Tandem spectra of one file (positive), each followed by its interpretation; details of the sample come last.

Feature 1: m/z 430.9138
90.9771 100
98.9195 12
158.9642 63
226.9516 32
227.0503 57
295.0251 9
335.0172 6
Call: Likely salt cluster ion: C6H6O12Na7+. Retention 0.6 min.

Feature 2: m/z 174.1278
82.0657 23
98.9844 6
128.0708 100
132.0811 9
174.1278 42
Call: Ion formula C12H16N+; adduct and structure open. A better scan would help confirm this. Some main peaks are unassigned, so the spectrum may be mixed. Retention 0.7 min.

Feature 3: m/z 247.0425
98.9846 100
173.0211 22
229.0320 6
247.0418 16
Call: Tentative formulas, best first: C7H12NaO8+ (score 0.85, explains 61%). Top candidate: [M+Na]+ of C7H12O8. Retention 0.6 min.

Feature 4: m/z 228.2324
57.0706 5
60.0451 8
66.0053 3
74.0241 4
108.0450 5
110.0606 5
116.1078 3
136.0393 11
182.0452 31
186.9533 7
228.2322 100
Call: Tentative composition C14H30NO+. This spectrum alone may not be enough to confirm it. Retention 1.2 min.

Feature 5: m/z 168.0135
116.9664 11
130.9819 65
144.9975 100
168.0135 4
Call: Reads as inorganic or metal-containing ion. A better scan would help confirm this. Retention 0.9 min.

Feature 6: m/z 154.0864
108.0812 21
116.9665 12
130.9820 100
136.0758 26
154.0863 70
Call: Ion formula C8H12NO2+; adduct and structure open. A better scan would help confirm this. Retention 1.1 min.

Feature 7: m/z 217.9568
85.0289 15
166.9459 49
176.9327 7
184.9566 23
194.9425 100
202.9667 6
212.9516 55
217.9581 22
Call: Reads as inorganic or metal-containing ion. Retention 1.0 min.

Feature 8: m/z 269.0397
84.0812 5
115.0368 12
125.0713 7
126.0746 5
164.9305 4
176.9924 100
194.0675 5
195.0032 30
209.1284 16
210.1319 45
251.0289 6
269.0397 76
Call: No annotation. Retention 0.6 min.

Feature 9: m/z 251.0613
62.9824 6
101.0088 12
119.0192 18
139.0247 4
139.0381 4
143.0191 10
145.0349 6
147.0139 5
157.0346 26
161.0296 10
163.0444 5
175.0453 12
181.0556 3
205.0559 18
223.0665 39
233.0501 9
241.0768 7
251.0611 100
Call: Neutral losses: CO to 223.0665, CH2O2 to 205.0559, C5H8O4 to 119.0192. Retention 0.6 min.

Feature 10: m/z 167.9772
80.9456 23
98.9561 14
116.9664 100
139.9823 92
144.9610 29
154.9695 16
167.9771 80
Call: Reads as inorganic or metal-containing ion. Retention 1.2 min.

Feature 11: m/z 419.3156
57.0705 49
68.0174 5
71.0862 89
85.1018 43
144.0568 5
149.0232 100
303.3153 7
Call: Ion C26H43O4+, likely [M+H]+ of C26H42O4; structure open. Class: Benzene and substituted derivatives. Retention 0.7 min.
Ranked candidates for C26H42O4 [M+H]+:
Diisononyl phthalate, CC(C)CCCCCCOC(=O)c1ccccc1C(=O)OCCCCCCC(C)C (0.30)
Bis(3,5,5-trimethylhexyl) phthalate, CC(CCOC(=O)c1ccccc1C(=O)OCCC(C)CC(C)(C)C)CC(C)(C)C (0.05)
bis(2,4-dimethylheptyl) benzene-1,2-dicarboxylate, CCCC(C)CC(C)COC(=O)c1ccccc1C(=O)OCC(C)CC(C)CCC (0.03)
something else (0.62)
Peak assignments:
m/z 57.0705 C4H9+
m/z 71.0862 C5H11+
m/z 85.1018 C6H13+
m/z 149.0232 C8H5O3+

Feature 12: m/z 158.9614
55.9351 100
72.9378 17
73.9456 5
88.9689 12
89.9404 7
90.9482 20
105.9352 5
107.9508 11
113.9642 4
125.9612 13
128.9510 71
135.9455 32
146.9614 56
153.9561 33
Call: Reads as inorganic or metal-containing ion. Retention 1.2 min.

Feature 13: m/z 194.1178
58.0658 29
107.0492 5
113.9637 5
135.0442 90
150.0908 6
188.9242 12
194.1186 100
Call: Tentatively (4-carboxyphenyl)methyl-trimethylazanium, C[N+](C)(C)Cc1ccc(C(=O)O)cc1 (C11H16NO2, [M]+). Retention 0.9 min.
Ranked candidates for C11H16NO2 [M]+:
(4-carboxyphenyl)methyl-trimethylazanium, C[N+](C)(C)Cc1ccc(C(=O)O)cc1 (0.56)
(3-carboxyphenyl)methyl-trimethylazanium, C[N+](C)(C)Cc1cccc(C(=O)O)c1 (0.06)
something else (0.38)
Peak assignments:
m/z 58.0658 C3H8N+
m/z 107.0492 C7H7O+ (C4H9NO lost)
m/z 135.0442 C8H7O2+ (C3H9N lost)
m/z 150.0908 C9H12NO+ (C2H4O lost)
m/z 194.1186 precursor

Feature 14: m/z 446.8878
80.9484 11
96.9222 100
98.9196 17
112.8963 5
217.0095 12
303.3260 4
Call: Reads as inorganic or metal-containing ion. A better scan would help confirm this. Retention 0.6 min.

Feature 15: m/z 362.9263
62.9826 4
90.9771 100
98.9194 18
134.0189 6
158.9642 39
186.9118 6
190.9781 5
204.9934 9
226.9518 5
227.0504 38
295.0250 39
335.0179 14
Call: Reads as inorganic or metal-containing ion. Retention 0.6 min.

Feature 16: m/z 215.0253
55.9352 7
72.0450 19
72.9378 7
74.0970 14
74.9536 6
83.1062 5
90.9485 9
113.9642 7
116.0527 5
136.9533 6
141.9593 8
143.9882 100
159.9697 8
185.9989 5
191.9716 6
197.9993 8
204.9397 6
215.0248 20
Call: Reads as inorganic or metal-containing ion. Retention 1.3 min.

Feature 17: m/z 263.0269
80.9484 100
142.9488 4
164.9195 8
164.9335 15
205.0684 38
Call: Reads as inorganic or metal-containing ion. A better scan would help confirm this. Retention 0.6 min.

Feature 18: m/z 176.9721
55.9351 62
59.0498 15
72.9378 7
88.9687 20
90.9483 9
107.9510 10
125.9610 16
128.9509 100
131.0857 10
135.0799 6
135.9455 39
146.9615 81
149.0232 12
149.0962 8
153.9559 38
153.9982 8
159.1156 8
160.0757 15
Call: Reads as inorganic or metal-containing ion. Retention 1.3 min.

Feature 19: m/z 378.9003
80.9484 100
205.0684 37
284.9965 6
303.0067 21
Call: Reads as inorganic or metal-containing ion. A better scan would help confirm this. Retention 0.6 min.

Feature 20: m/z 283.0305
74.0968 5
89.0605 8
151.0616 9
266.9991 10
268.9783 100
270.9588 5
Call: Reads as inorganic or metal-containing ion. Retention 1.2 min.

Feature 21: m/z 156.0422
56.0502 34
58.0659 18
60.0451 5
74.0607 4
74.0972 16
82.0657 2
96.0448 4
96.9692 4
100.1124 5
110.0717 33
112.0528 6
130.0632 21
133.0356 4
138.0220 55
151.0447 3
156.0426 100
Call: Tentative composition C3H11NO4P+. This spectrum alone may not be enough to confirm it. Retention 0.6 min.

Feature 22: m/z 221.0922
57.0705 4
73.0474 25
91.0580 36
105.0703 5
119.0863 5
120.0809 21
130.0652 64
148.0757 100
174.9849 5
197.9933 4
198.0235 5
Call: Ion C11H13N2O3+, likely [M+H]+ of C11H12N2O3; structure open. Retention 1.0 min.
Peak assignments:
m/z 57.0705 C4H9+
m/z 105.0703 C8H9+
m/z 119.0863 C9H11+
m/z 120.0809 C8H10N+
m/z 130.0652 C9H8N+ (C2H5NO3 lost)
m/z 148.0757 C9H10NO+ (C2H3NO2 lost)

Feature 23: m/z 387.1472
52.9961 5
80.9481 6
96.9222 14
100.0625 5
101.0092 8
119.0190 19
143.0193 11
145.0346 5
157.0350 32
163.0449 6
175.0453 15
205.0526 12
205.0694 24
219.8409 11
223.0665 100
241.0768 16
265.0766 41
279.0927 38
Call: Tentative composition C12H28NaO12+. This ion alone may not settle the call. Retention 0.6 min.

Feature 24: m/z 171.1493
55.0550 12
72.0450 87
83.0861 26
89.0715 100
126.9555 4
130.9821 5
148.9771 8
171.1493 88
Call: Ion C9H19N2O+, likely [M+H]+ of C9H18N2O; structure open. Retention 0.9 min.
Ranked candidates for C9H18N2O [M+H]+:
3-Cyclohexyl-1,1-dimethylurea, CN(C)C(=O)NC1CCCCC1 (0.14)
something else (0.86)
Peak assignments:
m/z 55.0550 C4H7+
m/z 72.0450 C3H6NO+ (C6H13N lost)
m/z 83.0861 C6H11+ (C3H8N2O lost)
m/z 89.0715 C3H9N2O+ (C6H10 lost)
m/z 171.1493 precursor

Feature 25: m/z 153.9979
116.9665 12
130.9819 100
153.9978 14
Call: Reads as inorganic or metal-containing ion. Retention 0.9 min.

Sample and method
Species: Alaria esculenta
Instrument: Q Exactive HF
Preparation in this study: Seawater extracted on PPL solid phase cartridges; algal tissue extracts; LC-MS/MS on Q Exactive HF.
Setting: kelp forest site 2
Material: algal tissue extract
Project: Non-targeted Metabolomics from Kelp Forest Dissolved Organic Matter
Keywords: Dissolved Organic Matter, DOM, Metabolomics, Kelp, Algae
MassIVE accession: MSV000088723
